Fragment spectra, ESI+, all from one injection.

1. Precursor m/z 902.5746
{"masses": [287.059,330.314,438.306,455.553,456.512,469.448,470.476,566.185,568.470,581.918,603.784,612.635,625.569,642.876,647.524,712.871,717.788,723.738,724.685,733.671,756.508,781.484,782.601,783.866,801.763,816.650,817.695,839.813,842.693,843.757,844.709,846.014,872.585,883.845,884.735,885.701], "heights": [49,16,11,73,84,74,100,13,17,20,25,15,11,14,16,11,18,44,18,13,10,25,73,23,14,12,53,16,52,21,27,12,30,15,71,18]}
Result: Best ion formula, uncertain: C47H85NO13P+. This scan alone may not settle the call. Some main peaks are unassigned, so the spectrum may be mixed. RT = 2756 s

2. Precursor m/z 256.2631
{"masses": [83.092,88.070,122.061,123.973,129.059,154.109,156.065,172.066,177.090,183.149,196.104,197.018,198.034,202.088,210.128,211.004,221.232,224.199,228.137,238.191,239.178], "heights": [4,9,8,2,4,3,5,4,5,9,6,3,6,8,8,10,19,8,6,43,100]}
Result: Best ion formula, uncertain: C16H34NO+. Some main peaks are unassigned, so the spectrum may be mixed. RT = 2757 s

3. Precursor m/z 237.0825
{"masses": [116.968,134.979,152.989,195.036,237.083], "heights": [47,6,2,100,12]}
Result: Reads as calcium adduct ion (CaC8H21O3S+). (p = 0.93). RT = 2764 s

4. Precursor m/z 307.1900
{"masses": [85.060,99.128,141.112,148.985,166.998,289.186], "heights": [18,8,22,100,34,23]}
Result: Best ion formula, uncertain: C18H27O4+. This scan alone may not settle the call. Some main peaks are unassigned, so the spectrum may be mixed. RT = 2767 s

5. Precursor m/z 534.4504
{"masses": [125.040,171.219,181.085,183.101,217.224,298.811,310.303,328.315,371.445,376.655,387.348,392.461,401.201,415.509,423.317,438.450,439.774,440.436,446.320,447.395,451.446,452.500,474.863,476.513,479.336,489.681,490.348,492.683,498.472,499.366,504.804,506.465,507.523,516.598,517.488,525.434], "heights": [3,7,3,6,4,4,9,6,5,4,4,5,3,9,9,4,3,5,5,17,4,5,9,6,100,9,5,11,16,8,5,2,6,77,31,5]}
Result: Ion formula C33H60NO4+; adduct and structure open. This scan alone may not settle the call. Some main peaks are unassigned, so the spectrum may be mixed. RT = 2768 s

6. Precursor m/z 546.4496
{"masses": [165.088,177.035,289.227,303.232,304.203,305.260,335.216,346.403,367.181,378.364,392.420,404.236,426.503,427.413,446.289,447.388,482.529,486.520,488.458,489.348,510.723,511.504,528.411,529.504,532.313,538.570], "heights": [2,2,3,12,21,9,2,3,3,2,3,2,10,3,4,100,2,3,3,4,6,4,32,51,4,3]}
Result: Best ion formula, uncertain: C34H60NO4+. This scan alone may not settle the call. RT = 2772 s

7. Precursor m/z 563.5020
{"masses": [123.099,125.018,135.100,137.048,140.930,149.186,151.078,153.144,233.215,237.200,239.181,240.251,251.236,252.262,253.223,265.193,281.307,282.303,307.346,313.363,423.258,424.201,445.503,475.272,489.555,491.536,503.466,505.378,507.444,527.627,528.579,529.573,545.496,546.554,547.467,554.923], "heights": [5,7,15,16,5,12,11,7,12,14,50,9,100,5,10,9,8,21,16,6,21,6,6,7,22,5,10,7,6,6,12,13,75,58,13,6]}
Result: Best ion formula, uncertain: C36H67O4+. RT = 2783 s

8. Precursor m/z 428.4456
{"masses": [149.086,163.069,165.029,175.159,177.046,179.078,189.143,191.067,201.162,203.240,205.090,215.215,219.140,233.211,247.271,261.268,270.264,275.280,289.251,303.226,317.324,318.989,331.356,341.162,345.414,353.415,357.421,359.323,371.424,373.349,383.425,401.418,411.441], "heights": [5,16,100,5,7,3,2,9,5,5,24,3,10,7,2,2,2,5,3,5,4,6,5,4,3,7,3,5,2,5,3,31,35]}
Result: Ion formula C27H58NO2+; adduct and structure open. This scan alone may not settle the call. RT = 2785 s

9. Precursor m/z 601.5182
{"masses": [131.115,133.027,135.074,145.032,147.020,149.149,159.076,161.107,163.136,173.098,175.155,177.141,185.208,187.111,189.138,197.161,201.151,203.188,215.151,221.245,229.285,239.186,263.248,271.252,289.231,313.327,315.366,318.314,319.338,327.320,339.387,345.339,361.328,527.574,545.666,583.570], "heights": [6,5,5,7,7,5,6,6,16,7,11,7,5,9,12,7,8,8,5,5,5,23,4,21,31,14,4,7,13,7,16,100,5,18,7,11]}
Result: Ion formula C39H69O4+; adduct and structure open. This scan alone may not settle the call. RT = 2789 s

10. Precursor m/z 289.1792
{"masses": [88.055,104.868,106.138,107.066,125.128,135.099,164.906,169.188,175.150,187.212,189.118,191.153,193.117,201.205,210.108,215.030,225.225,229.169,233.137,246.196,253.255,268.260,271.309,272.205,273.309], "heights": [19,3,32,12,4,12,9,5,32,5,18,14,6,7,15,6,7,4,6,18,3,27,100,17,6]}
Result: Ion formula C18H25O3+; adduct and structure open. This scan alone may not settle the call. Some main peaks are unassigned, so the spectrum may be mixed. RT = 2790 s

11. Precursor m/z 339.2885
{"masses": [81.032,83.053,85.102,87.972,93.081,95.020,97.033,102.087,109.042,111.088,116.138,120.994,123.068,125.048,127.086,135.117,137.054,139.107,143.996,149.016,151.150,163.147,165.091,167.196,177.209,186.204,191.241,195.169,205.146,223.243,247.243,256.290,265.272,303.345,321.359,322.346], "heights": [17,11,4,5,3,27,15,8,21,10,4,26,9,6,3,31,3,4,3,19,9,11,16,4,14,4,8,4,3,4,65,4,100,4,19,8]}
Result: Best ion formula, uncertain: C21H39O3+. RT = 2797 s

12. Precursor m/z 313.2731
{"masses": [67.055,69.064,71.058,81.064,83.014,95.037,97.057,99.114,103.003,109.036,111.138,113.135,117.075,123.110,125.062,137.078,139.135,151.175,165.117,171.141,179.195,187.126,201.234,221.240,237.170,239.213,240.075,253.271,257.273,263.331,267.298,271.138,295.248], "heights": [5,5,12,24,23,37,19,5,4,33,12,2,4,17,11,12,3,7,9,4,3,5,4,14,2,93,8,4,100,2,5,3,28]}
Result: Ion formula C19H37O3+; adduct and structure open. This scan alone may not settle the call. Some main peaks are unassigned, so the spectrum may be mixed. RT = 2799 s

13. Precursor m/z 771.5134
{"masses": [95.085,97.101,109.101,120.966,121.101,123.117,135.117,149.132,184.073,195.003,239.237,247.241,257.247,265.252,313.273,339.289,361.271,433.232,459.247], "heights": [8,4,5,46,3,3,4,3,8,12,3,2,5,3,100,93,5,11,10], "ion": ["C7H11+","C7H13+","C8H13+","","","","","","","C3H9NaO6P+","","","C16H33O2+","","C19H37O3+","C21H39O3+","C21H38NaO3+","C19H39NaO7P+","C21H41NaO7P+"]}
Result: Best ion formula, uncertain: C40H77NaO10P+. RT = 2805 s

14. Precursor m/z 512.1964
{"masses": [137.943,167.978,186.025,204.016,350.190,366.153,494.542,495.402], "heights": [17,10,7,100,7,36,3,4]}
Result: Ion formula C20H34NO14+; adduct and structure open. This scan alone may not settle the call. Some main peaks are unassigned, so the spectrum may be mixed. RT = 2812 s

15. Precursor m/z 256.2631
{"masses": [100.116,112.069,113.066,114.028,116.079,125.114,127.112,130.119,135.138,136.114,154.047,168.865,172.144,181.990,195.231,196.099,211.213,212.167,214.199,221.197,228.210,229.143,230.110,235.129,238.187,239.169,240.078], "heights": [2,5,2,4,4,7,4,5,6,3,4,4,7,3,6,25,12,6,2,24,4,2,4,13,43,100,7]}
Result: Best ion formula, uncertain: C16H34NO+. Some main peaks are unassigned, so the spectrum may be mixed. RT = 2819 s

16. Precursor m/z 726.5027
{"masses": [146.982,184.073,211.206,237.222,413.204,439.220,521.456,542.484,543.438,667.429,726.503], "heights": [100,11,2,2,3,5,55,3,66,15,6], "ion": ["C2H5NaO4P+","","","","","C21H37NaO6P+","","","C33H60NaO4+ loss of C5H14NO4P","C35H65NaO8P+ loss of C3H9N","C38H74NNaO8P+ (precursor)"]}
Result: Likely formula C38H74NO8P ([M+Na]+, ion C38H74NNaO8P+). Likely class: Glycerophospholipids. (p = 0.87). RT = 2822 s

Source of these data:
Sample origin: Homo sapiens
Instrument: LTQ Orbitrap Velos
Sample: time: 12 hours; treatment: MERS-CoV expressing RFP infection; method: lipidomics, positive mode; material: Calu-3 2B4 cells
Project: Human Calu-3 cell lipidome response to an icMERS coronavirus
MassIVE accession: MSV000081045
